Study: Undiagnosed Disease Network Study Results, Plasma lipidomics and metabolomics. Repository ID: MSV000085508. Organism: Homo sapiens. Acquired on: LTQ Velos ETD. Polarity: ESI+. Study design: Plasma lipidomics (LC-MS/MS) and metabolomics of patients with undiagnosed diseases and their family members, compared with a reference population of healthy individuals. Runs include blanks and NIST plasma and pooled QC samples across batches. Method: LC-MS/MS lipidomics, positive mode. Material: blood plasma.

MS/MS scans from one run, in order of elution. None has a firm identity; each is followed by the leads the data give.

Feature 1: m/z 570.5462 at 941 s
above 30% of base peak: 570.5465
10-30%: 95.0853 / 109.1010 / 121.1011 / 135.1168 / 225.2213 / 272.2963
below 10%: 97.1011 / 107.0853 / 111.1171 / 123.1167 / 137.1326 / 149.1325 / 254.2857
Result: Small ions: 149.1325 C11H17+, 137.1326 C10H17+, 135.1168 C10H15+, 123.1167 C9H15+, 121.1011 C9H13+, 111.1171 C8H15+, 109.1010 C8H13+, 107.0853 C8H11+, 97.1011 C7H13+, 95.0853 C7H11+.

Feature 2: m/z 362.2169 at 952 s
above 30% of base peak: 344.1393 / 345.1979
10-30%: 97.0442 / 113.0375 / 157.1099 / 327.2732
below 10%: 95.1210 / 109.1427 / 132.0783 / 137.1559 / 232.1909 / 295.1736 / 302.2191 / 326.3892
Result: The ion is C17H32NO7+. A better scan would help confirm this.

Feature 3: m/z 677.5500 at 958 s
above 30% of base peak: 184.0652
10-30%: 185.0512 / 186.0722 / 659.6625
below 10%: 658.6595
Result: Likely inorganic or metal-containing ion. A better scan would help confirm this. (p = 0.78)

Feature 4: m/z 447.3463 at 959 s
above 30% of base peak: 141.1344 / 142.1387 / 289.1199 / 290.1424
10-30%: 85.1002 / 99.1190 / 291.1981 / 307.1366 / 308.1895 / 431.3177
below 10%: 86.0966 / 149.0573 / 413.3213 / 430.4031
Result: Best ion formula, uncertain: C28H47O4+. A better scan would help confirm this. Much of the strong signal is not assigned to this ion.

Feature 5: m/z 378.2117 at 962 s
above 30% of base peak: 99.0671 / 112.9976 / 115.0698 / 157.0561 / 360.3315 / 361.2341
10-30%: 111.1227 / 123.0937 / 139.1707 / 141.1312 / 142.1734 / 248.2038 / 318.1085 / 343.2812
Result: No confident match or formula.

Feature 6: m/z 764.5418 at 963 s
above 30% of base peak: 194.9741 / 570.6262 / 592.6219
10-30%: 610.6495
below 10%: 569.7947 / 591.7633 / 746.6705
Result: Best ion formula, uncertain: C40H79NO10P+. A better scan would help confirm this. Much of the strong signal is not assigned to this ion.

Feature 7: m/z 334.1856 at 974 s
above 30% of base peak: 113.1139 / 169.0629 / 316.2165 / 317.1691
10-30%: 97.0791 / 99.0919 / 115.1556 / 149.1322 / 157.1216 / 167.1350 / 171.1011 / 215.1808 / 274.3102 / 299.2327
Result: Small ions: 171.1011 C9H15O3+, 157.1216 C9H17O2+, 99.0919 C5H11N2+.

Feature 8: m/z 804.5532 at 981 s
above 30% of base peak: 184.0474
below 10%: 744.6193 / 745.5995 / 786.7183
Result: Best ion formula, uncertain: C46H79NO8P+. A better scan would help confirm this. Much of the strong signal is not assigned to this ion.
